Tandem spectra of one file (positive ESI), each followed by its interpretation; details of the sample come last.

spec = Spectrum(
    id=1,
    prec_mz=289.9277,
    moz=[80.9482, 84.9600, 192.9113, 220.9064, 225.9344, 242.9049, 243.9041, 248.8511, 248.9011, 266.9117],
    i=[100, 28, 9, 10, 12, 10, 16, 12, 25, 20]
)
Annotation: Likely inorganic or metal-containing ion. Retention 0.6 min.

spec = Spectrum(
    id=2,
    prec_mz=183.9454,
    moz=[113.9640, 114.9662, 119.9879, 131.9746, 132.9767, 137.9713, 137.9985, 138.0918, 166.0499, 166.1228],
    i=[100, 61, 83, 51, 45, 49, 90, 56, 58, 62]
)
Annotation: No formula scored well. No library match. Retention 0.6 min.

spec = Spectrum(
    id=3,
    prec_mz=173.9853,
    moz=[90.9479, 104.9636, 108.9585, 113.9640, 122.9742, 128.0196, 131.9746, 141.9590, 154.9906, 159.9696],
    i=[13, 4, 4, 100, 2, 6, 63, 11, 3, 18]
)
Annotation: Likely inorganic or metal-containing ion. Retention 0.8 min.

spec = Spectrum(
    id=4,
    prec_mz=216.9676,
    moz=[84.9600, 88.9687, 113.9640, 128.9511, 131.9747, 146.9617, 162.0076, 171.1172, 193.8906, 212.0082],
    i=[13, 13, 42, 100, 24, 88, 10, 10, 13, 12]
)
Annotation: Likely inorganic or metal-containing ion. Retention 0.8 min.

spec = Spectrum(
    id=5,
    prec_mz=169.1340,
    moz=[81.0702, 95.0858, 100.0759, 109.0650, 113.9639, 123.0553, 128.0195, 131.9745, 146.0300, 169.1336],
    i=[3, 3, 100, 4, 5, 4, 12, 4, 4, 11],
    label=["", "", "C5H10NO+ (loss of C4H7N)", "", "", "", "", "", "", "C9H17N2O+ (precursor)"]
)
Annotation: Tentative composition C9H17N2O+. Retention 0.9 min.

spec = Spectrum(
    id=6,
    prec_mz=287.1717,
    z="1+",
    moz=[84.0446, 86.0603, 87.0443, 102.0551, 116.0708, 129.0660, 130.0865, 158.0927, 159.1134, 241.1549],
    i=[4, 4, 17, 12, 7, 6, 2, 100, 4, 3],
    label=["", "", "C4H7O2+", "C4H8NO2+", "C5H10NO2+", "C5H9N2O2+", "", "C6H12N3O2+", "", ""]
)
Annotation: Composition C12H23N4O4+; not identified further. A better scan would help confirm this. Retention 2.2 min.

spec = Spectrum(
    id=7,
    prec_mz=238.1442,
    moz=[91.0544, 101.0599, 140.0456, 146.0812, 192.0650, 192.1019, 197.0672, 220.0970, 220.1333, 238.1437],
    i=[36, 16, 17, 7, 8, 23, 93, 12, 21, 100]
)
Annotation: C13H20NO3+; most likely C13H19NO3 as [M+H]+. No structure assigned. Retention 2.3 min.

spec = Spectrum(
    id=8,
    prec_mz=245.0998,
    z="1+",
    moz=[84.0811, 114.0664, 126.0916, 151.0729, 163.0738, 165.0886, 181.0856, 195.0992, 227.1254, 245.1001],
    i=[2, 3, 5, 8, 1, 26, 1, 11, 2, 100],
    label=["", "", "", "C7H12NaO2+ (loss of C2H6O4)", "", "C8H14NaO2+ (loss of CH4O4)", "", "", "", "C9H18NaO6+ (precursor)"]
)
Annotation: Tentatively methyl 2-[2-[2-(2-hydroxyethoxy)ethoxy]ethoxy]acetate, COC(=O)COCCOCCOCCO or a related isomer (C9H18O6, [M+Na]+). Class: Carboxylic acids and derivatives. This ion alone may not settle the call. Retention 2.7 min.

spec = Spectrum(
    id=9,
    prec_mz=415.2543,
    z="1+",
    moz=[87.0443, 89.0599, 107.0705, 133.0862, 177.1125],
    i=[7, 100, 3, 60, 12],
    label=["C4H7O2+", "C4H9O2+", "", "", "C8H17O4+"]
)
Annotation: [M+H]+ of C18H38O10; best candidate, uncertain: Nonaethylene glycol, OCCOCCOCCOCCOCCOCCOCCOCCOCCO. Retention 3.4 min.
Structure candidates for C18H38O10 [M+H]+, most likely first: Nonaethylene glycol, OCCOCCOCCOCCOCCOCCOCCOCCOCCO: 0.67; other: 0.33

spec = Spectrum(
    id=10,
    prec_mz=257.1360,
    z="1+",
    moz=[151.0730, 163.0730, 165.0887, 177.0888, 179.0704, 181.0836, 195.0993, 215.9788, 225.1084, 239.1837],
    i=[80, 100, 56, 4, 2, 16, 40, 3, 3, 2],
    label=["", "C6H7N6+ (loss of C3H10O3)", "C6H9N6+ (loss of C3H8O3)", "", "", "C6H9N6O+ (loss of C3H8O2)", "C7H11N6O+ (loss of C2H6O2)", "", "", ""]
)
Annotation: Tentative composition C9H17N6O3+. Retention 3.5 min.
Structure candidates for C9H16N6O3 [M+H]+, most likely first: COCNc1nc(NCC=O)nc(NCOC)n1: 0.11; N-[4,6-bis(methoxymethylamino)-1,3,5-triazin-2-yl]acetamide, COCNc1nc(NCOC)nc(NC(C)=O)n1: 0.05; other: 0.84

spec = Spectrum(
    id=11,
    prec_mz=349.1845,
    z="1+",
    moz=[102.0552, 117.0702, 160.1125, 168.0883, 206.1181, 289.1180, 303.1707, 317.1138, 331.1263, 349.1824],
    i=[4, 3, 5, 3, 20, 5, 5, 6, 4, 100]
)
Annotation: Tentative composition C14H30NaO8+. This ion alone may not settle the call. Retention 4.0 min.

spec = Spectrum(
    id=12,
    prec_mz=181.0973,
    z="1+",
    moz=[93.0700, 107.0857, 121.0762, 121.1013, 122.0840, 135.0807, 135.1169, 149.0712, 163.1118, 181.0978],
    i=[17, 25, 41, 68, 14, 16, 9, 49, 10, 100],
    label=["C7H9+ (loss of C2H4N2O2)", "C8H11+ (loss of CH2N2O2)", "C7H9N2+ (loss of C2H4O2)", "", "C7H10N2+•", "", "", "C8H9N2O+ (loss of CH4O)", "", "C9H13N2O2+ (precursor)"]
)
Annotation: Composition C9H13N2O2+; not identified further. Retention 4.4 min.

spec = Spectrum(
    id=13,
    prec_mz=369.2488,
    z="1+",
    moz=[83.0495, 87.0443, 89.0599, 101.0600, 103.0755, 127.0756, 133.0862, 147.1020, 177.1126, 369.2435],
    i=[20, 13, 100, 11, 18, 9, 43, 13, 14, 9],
    label=["C5H7O+", "C4H7O2+", "C4H9O2+", "C5H9O2+", "C5H11O2+", "C7H11O2+", "", "C7H15O3+", "C8H17O4+", ""]
)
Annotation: Tentative composition C17H37O8+. Retention 4.7 min.

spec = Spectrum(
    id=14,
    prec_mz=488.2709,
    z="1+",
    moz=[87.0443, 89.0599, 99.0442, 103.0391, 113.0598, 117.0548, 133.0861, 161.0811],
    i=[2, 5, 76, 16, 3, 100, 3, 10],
    label=["", "C4H9O2+", "C5H7O2+", "C4H7O3+", "", "C5H9O3+", "", "C7H13O4+"]
)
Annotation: [M+NH4]+ of C20H38O12; best candidate, uncertain: O=C(O)CCOCCOCCOCCOCCOCCOCCOCCOCCC(=O)O. Class: Carboxylic acids and derivatives. Retention 4.9 min.
Structure candidates for C20H38O12 [M+NH4]+, most likely first: O=C(O)CCOCCOCCOCCOCCOCCOCCOCCOCCC(=O)O: 0.64; COC(=O)COCCOCCOCCOCCOCCOCCOCCOCC(=O)OC: 0.07; other: 0.29

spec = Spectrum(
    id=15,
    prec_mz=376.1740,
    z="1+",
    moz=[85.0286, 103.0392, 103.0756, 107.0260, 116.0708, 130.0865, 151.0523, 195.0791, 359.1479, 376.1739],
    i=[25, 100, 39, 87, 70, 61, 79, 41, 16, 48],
    label=["C4H5O2+", "C4H7O3+", "C5H11O2+", "", "C5H10NO2+", "C6H12NO2+", "", "C12H12NaO+", "C18H24NaO6+ (loss of NH3)", "C18H27NNaO6+ (precursor)"]
)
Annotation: Tentative composition C18H27NNaO6+. This ion alone may not settle the call. Retention 5.0 min.

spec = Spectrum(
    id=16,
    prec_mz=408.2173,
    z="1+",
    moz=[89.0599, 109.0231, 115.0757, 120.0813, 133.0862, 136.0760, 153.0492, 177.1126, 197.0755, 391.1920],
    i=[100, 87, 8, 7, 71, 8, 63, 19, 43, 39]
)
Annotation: Neutral losses: NH3 to 391.1920. Small ions: 136.0760 C8H10NO+, 120.0813 C8H10N+, 115.0757 C6H11O2+, 89.0599 C4H9O2+. No formula scored well. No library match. Retention 5.0 min.

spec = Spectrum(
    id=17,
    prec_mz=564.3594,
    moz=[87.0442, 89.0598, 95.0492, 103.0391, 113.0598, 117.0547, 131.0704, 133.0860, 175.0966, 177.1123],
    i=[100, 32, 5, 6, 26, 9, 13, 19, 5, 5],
    label=["C4H7O2+", "C4H9O2+ (*CCOCCO)", "C6H7O+", "C4H7O3+", "C6H9O2+", "C5H9O3+", "C6H11O3+", "", "C8H15O4+", "C8H17O4+ (*CCOCCOCCOCCO)"]
)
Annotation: Likely dodecaethylene glycol, OCCOCCOCCOCCOCCOCCOCCOCCOCCOCCOCCOCCO (C24H50O13, [M+NH4]+). Retention 5.1 min.
Structure candidates for C24H50O13 [M+NH4]+, most likely first: dodecaethylene glycol, OCCOCCOCCOCCOCCOCCOCCOCCOCCOCCOCCOCCO: 0.86; other: 0.14

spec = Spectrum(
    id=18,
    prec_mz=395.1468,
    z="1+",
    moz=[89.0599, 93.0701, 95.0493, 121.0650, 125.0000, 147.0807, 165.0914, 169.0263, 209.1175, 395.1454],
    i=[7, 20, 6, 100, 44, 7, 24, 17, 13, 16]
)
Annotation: Candidate ion formulas, none certain: C16H28O9P+, score 0.50; C21H24NaO6+, score 0.18. Top candidate: [M+H]+ of C16H27O9P. If C16H28O9P+: assigned ions: 209.1175 C12H17O3+, 169.0263 C4H10O5P+, 165.0914 C10H13O2+, 147.0807 C10H11O+, 125.0000 C2H6O4P+, 121.0650 C8H9O+, 95.0493 C6H7O+, 93.0701 C7H9+, 89.0599 C4H9O2+. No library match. Retention 5.1 min.

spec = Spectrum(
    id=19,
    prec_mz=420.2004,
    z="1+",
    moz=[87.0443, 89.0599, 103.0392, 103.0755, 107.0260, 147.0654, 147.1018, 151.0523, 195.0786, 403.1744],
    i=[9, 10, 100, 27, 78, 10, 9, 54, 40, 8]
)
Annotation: Small ions: 147.1018 C7H15O3+, 147.0654 C6H11O4+, 103.0755 C5H11O2+, 103.0392 C4H7O3+, 89.0599 C4H9O2+, 87.0443 C4H7O2+. No formula scored well. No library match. Retention 5.2 min.

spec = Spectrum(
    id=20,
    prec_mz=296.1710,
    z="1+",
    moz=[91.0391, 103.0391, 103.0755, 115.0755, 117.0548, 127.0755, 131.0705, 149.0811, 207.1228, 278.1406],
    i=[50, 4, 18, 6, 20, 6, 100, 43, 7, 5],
    label=["C3H7O3+", "C4H7O3+", "C5H11O2+", "C6H11O2+", "C5H9O3+", "C7H11O2+", "C6H11O3+", "C6H13O4+", "C9H19O5+ (loss of C3H7NO2)", ""]
)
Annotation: Tentatively CC(COC(=O)C(C)O)OCC(C)OC(=O)C(C)O or a related isomer (C12H22O7, [M+NH4]+). Retention 5.2 min.
Structure candidates for C12H22O7 [M+NH4]+, most likely first: CC(COC(=O)C(C)O)OCC(C)OC(=O)C(C)O: 0.26; other: 0.74

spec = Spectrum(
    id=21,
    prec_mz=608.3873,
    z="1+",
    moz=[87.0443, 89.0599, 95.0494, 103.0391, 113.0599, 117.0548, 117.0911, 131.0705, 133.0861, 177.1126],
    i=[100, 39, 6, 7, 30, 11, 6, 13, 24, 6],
    label=["C4H7O2+", "C4H9O2+ (*CCOCCO)", "C6H7O+", "C4H7O3+", "C6H9O2+", "C5H9O3+", "C6H13O2+", "C6H11O3+", "", "C8H17O4+ (*CCOCCOCCOCCO)"]
)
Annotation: Likely HO-PEG13-OH, OCCOCCOCCOCCOCCOCCOCCOCCOCCOCCOCCOCCOCCO (C26H54O14, [M+NH4]+). Class: Organooxygen compounds. Retention 5.2 min.
Structure candidates for C26H54O14 [M+NH4]+, most likely first: HO-PEG13-OH, OCCOCCOCCOCCOCCOCCOCCOCCOCCOCCOCCOCCOCCO: 0.79; other: 0.21

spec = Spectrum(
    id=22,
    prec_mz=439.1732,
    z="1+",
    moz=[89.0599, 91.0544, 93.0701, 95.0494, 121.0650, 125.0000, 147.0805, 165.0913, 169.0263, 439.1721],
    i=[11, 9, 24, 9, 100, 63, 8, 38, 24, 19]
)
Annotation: Candidate ion formulas, none certain: C18H32O10P+, score 0.54; C23H28NaO7+, score 0.25. Top candidate: [M+H]+ of C18H31O10P. If C18H32O10P+: peaks explained: 169.0263 C4H10O5P+, 165.0913 C10H13O2+, 147.0805 C10H11O+, 125.0000 C2H6O4P+, 121.0650 C8H9O+, 95.0494 C6H7O+, 93.0701 C7H9+, 91.0544 C7H7+, 89.0599 C4H9O2+. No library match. Retention 5.4 min.

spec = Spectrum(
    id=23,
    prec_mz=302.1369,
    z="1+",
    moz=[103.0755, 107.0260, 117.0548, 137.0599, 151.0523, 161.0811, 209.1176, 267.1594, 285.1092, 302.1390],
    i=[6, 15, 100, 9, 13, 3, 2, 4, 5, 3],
    label=["C5H11O2+", "", "C5H9O3+", "C8H9O2+", "", "", "", "", "", "C17H20NO4+ (precursor)"]
)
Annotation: Tentative composition C17H20NO4+. Retention 5.4 min.

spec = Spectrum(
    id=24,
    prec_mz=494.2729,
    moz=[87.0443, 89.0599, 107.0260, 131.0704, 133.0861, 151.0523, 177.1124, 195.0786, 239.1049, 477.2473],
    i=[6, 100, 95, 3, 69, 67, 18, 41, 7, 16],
    label=["C4H7O2+", "C4H9O2+", "C4H8ClO+", "", "", "C6H12ClO2+", "C8H17O4+", "C8H16ClO3+", "C10H20ClO4+", "C20H42ClO10+ (loss of NH3)"]
)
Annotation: [M+NH4]+ of C20H41ClO10; best candidate, uncertain: OCCOCCOCCOCCOCCOCCOCCOCCOCCOCCCl. Class: Organooxygen compounds. Retention 5.4 min.
Structure candidates for C20H41ClO10 [M+NH4]+, most likely first: OCCOCCOCCOCCOCCOCCOCCOCCOCCOCCCl: 0.67; other: 0.33

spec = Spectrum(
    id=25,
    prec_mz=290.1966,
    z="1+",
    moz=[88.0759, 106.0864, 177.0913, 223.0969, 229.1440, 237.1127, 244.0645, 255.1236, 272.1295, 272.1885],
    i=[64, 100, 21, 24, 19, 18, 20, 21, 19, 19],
    label=["C4H10NO+", "C4H12NO2+", "C11H13O2+", "", "C12H21O4+ (loss of C2H7NO)", "", "", "", "", ""]
)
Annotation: C14H28NO5+; most likely C14H27NO5 as [M+H]+. No structure assigned. Retention 5.5 min.

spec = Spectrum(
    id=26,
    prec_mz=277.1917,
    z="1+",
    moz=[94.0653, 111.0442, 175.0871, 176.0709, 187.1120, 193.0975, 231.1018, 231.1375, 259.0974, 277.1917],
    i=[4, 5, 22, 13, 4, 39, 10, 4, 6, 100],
    label=["C6H8N+", "C6H7O2+", "C10H11N2O+", "C10H10NO2+", "C13H15O+ (loss of C3H10N2O)", "C10H13N2O2+ (loss of C6H12)", "", "C15H19O2+ (loss of CH6N2)", "", "C16H25N2O2+ (precursor)"]
)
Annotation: C16H25N2O2+; most likely C16H24N2O2 as [M+H]+. No structure assigned. Retention 5.6 min.

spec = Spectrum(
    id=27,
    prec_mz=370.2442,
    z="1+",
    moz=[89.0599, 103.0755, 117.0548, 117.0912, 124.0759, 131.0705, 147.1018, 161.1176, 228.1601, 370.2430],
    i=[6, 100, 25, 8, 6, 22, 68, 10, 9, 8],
    label=["C4H9O2+", "C5H11O2+", "C5H9O3+", "C6H13O2+", "", "C6H11O3+", "C7H15O3+", "C8H17O3+", "", "C16H36NO8+ (precursor)"]
)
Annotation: C16H36NO8+; most likely C16H32O8 as [M+NH4]+. No structure assigned. Retention 5.9 min.

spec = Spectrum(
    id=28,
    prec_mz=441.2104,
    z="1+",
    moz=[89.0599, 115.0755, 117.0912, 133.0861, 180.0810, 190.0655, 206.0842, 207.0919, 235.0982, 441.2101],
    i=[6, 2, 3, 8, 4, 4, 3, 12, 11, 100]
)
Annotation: Small ions: 117.0912 C6H13O2+, 115.0755 C6H11O2+, 89.0599 C4H9O2+. No formula scored well. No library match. Retention 6.0 min.

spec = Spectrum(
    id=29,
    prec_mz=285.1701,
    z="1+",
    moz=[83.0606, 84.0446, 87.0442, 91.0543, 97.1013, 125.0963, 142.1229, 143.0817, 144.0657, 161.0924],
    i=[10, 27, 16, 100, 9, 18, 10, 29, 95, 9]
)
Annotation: C15H25O5+; most likely C15H24O5 as [M+H]+. No structure assigned. Much of the strong signal is not assigned to this ion. Retention 6.1 min.

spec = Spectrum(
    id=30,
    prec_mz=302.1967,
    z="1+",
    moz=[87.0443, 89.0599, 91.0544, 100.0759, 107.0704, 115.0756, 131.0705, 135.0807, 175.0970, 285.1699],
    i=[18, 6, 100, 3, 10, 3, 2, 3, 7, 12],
    label=["C4H7O2+", "C4H9O2+", "C7H7+", "", "C4H11O3+", "", "", "", "C8H15O4+", "C15H25O5+ (loss of NH3)"]
)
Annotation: Tentative composition C15H28NO5+. Retention 6.1 min.

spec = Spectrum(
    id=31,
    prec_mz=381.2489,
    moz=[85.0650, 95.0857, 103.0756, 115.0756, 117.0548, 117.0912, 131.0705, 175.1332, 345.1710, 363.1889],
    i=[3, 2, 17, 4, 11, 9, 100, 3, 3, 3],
    label=["", "", "C5H11O2+", "", "C5H9O3+", "C6H13O2+", "C6H11O3+", "", "", ""]
)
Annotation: Tentative composition C18H37O8+. Retention 6.3 min.

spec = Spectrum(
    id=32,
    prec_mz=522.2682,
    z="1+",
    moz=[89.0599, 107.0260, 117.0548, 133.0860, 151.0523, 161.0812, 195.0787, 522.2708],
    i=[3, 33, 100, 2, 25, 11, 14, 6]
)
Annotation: Small ions: 161.0812 C7H13O4+, 117.0548 C5H9O3+. Candidate ion formulas, none certain: C20H45NO12P+, score 0.16. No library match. Retention 6.4 min.

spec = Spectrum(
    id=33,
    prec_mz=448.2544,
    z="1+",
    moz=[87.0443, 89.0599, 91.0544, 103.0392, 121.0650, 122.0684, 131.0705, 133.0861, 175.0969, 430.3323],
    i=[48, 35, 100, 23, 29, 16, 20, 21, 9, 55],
    label=["C4H7O2+", "C4H9O2+", "C7H7+", "C4H7O3+", "C8H9O+", "", "C6H11O3+", "", "C8H15O4+", ""]
)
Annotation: C21H38NO9+; most likely C21H34O9 as [M+NH4]+. No structure assigned. Retention 6.8 min.
Structure candidates for C21H34O9 [M+NH4]+, most likely first: O=C(O)COCCOCCOCCOCCOCCOCCOCc1ccccc1: 0.29; O=C(COCCOCCOCCOCCOCCOCCO)OCc1ccccc1 (in silico): 0.09; other: 0.62

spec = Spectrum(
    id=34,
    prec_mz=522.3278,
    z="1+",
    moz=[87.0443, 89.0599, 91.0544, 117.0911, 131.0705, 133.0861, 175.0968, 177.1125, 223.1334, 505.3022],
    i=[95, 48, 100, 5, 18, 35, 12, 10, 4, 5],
    label=["C4H7O2+", "C4H9O2+ (*CCOCCO)", "C7H7+ benzyl/tropylium", "C6H13O2+", "C6H11O3+", "", "C8H15O4+", "C8H17O4+ (*CCOCCOCCOCCO)", "", "C25H45O10+ (loss of NH3)"]
)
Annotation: Likely OCCOCCOCCOCCOCCOCCOCCOCCOCCOCc1ccccc1 (C25H44O10, [M+NH4]+). Retention 6.9 min.
Structure candidates for C25H44O10 [M+NH4]+, most likely first: OCCOCCOCCOCCOCCOCCOCCOCCOCCOCc1ccccc1: 0.74; other: 0.26

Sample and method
Source given for the study: environmental samples
Instrument: Q Exactive
Study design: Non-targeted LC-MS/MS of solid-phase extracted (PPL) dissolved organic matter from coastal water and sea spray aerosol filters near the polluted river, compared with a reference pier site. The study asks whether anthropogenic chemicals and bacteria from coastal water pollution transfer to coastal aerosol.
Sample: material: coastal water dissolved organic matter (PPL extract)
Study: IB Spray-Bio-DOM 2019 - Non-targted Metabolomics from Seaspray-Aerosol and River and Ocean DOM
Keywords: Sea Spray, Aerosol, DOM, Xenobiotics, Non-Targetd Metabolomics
